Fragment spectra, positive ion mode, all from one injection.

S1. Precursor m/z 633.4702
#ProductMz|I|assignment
337.2350|1.000|C18H34NaO4+
633.4710|0.109|precursor
319.2253|0.102|C18H32NaO3+
338.2383|0.068|
Assignment: C36H66NaO7+; most likely C36H66O7 as [M+Na]+. No structure assigned. Eluted at 449 s.
Structure candidates for C36H66O7 [M+Na]+, most likely first: CCCCCC=CCC(O)C(O)CCCCCCCC(=O)OC(CCCCCCCC(=O)O)C(O)CC=CCCCCC (in silico), p=0.06; CCCCCC=CCC(O)C(O)CCCCCCCC(=O)OC(CC=CCCCCC)C(O)CCCCCCCC(=O)O (in silico), p=0.03; CCCCCCC(O)CC=CCCCCCCC(O)C(=O)OC(CCCCCCC=CCC(O)CCCCCC)C(=O)O (in silico), p=0.03; something else, p=0.88

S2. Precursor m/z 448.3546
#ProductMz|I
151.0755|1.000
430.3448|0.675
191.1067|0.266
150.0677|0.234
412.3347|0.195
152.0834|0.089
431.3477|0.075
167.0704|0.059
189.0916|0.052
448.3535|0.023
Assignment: Losses from the precursor: H2O to 430.3448, 2 H2O to 412.3347. Ranked ion formulas (unconfirmed): C26H46N3O3+, score 0.61. Top candidate: [M+H]+ of C26H45N3O3. Assuming C26H46N3O3+: assigned ions: 430.3448 C26H44N3O2+, 412.3347 C26H42N3O+, 191.1067 C12H15O2+, 189.0916 C12H13O2+, 167.0704 C9H11O3+, 151.0755 C9H11O2+. Eluted at 450 s.

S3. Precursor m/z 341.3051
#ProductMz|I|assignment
341.3056|1.000|precursor
57.0703|0.314|C4H9+
76.0396|0.285|
71.0859|0.265|C5H11+
95.0854|0.196|C7H11+
85.1013|0.112|C6H13+
97.1011|0.094|C7H13+
151.0751|0.093|
83.0857|0.087|C6H11+
81.0699|0.079|C6H9+
69.0702|0.064|C5H9+
109.1014|0.063|C8H13+
244.0285|0.061|
111.1169|0.059|C8H15+
149.1315|0.058|
121.1010|0.049|C9H13+
70.9757|0.044|
59.0798|0.042|
Assignment: Probably MG 18:0, C21H42O4, as [M+H-H2O]+. Eluted at 452 s.

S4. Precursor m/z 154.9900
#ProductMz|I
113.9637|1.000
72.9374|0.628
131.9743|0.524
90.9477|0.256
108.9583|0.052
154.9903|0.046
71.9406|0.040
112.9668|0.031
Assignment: Likely inorganic or metal-containing ion. Eluted at 453 s.

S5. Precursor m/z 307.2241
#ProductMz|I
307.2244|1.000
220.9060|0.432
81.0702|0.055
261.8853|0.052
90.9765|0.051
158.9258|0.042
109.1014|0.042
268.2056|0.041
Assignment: Tentative composition C17H32NaO3+. This ion alone may not settle the call. Eluted at 454 s.

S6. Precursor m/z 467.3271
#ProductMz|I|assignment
188.0708|1.000|C11H10NO2+
205.0974|0.307|C11H13N2O2+
159.0920|0.296|C10H11N2+
146.0600|0.122|C9H8NO+
130.0651|0.064|C9H8N+
421.3232|0.047|C28H41N2O+
189.0741|0.037|
95.0856|0.033|
467.3304|0.029|precursor
144.0813|0.027|
Assignment: Tentatively the lipid FA 18:2 amide of tryptophan (C29H42N2O3, [M+H]+). Eluted at 457 s.

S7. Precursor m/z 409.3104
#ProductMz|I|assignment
151.0755|1.000|C9H11O2+
169.0261|0.495|
112.9998|0.342|
191.1068|0.243|C12H15O2+
203.1798|0.198|C15H23+
409.3078|0.088|precursor
95.0856|0.084|C7H11+
97.1013|0.081|C7H13+
83.0858|0.080|C6H11+
133.1018|0.077|C10H13+
109.1013|0.071|C8H13+
147.1174|0.063|C11H15+
93.0701|0.062|C7H9+
161.1334|0.060|C12H17+
105.0703|0.058|C8H9+
81.0702|0.057|C6H9+
57.0702|0.057|C4H9+
159.1167|0.056|C12H15+
Assignment: Tentative composition C28H41O2+. This scan alone may not settle the call. Eluted at 459 s.
Structure candidates for C28H40O2 [M+H]+, most likely first: CC(C)=CCCC(C)=CCCC(C)=CCCC(C)=CCC1=CC(=O)C(C)=C(C)C1=O, p=0.05; CC=CC1CCC(C2CC=C(COc3ccc(OCC4CC4)c(C)c3C)CC2)CC1, p=0.04; Cc1c(OCC2=CCC(C3CCC(C4CC4)CC3)CC2)ccc(OCC2CC2)c1C, p=0.03; something else, p=0.88

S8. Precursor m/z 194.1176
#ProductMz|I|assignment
194.1175|1.000|precursor
135.0441|0.635|C8H7O2+
58.0656|0.195|C3H8N+
111.9685|0.143|
112.9667|0.118|
148.9770|0.077|
129.9790|0.075|
130.9775|0.071|
71.9403|0.043|
107.0488|0.041|C7H7O+
130.9665|0.035|
70.9419|0.014|
Assignment: C11H16NO2+; most likely C11H16NO2 as [M]+. No structure assigned. Eluted at 460 s.
Structure candidates for C11H16NO2 [M]+, most likely first: (4-carboxyphenyl)methyl-trimethylazanium, C[N+](C)(C)Cc1ccc(C(=O)O)cc1, p=0.51; something else, p=0.49

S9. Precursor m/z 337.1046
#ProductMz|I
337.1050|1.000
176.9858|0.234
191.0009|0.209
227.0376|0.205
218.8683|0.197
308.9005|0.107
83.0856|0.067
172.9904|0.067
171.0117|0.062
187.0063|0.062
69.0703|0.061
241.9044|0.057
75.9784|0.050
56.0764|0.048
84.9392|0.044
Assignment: Tentative composition C18H18NaO5+. This scan alone may not settle the call. Eluted at 460 s.

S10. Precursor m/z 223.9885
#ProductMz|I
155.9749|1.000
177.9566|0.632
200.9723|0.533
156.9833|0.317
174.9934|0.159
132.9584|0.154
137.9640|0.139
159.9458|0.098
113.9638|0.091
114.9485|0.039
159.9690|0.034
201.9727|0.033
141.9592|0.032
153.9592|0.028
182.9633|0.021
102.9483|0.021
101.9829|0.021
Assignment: Likely inorganic or metal-containing ion. Eluted at 460 s.

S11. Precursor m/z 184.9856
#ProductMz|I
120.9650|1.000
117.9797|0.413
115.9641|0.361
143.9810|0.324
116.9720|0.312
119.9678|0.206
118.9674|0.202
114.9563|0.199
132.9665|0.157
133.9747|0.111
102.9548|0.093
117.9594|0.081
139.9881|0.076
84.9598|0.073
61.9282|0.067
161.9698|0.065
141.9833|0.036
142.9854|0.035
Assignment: Likely inorganic or metal-containing ion. Eluted at 460 s.

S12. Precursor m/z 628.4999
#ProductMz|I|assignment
89.0598|1.000|C4H9O2+
133.0860|0.645|C6H13O3+
177.1127|0.184|C8H17O4+
415.2552|0.103|C18H39O10+
87.0441|0.066|C4H7O2+
59.0495|0.033|
305.7945|0.021|
107.0705|0.021|
134.0895|0.021|
371.2288|0.020|
Assignment: Tentatively CCCCCCCCCCCCCCOCCOCCOCCOCCOCCOCCOCCOCCOCCO or a related isomer (C32H66O10, [M+NH4]+). Likely class: Organooxygen compounds. Eluted at 460 s.
Structure candidates for C32H66O10 [M+NH4]+, most likely first: CCCCCCCCCCCCCCOCCOCCOCCOCCOCCOCCOCCOCCOCCO, p=0.66; something else, p=0.34

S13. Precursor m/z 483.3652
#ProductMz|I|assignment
115.0368|1.000|C3H8NaO3+
89.0597|0.502|
336.9124|0.247|
173.0211|0.230|
322.7038|0.228|
219.0763|0.227|
133.0858|0.201|
70.9816|0.182|
Assignment: C26H52NaO6+; most likely C26H52O6 as [M+Na]+. No structure assigned. This scan alone may not settle the call. Eluted at 461 s.

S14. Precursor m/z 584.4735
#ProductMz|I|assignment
89.0598|1.000|C4H9O2+
133.0860|0.594|C6H13O3+
177.1123|0.157|C8H17O4+
371.2279|0.151|C16H35O9+
87.0443|0.042|C4H7O2+
Assignment: Tentatively CCCCCCCCCCCCCCOCCOCCOCCOCCOCCOCCOCCOCCO or a related isomer (C30H62O9, [M+NH4]+). Likely class: Organooxygen compounds. Eluted at 462 s.
Structure candidates for C30H62O9 [M+NH4]+, most likely first: CCCCCCCCCCCCCCOCCOCCOCCOCCOCCOCCOCCOCCO, p=0.60; something else, p=0.40

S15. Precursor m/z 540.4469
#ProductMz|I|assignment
89.0598|1.000|
133.0860|0.629|
327.2012|0.313|C14H31O8+
177.1121|0.159|
239.1490|0.038|
Assignment: Tentatively CCCCCCCCCCCCCCOCCOCCOCCOCCOCCOCCOCCO or a related isomer (C28H58O8, [M+NH4]+). Likely class: Organooxygen compounds. Eluted at 462 s.
Structure candidates for C28H58O8 [M+NH4]+, most likely first: CCCCCCCCCCCCCCOCCOCCOCCOCCOCCOCCOCCO, p=0.61; something else, p=0.39

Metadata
Organism: Mus musculus
Instrument: Q Exactive
Preparation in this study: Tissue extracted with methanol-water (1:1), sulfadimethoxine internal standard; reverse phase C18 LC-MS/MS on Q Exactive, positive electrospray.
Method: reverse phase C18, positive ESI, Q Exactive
Extract: methanol-water (1:1)
Title: ABX 3D Mouse Plates 1-16
Accession: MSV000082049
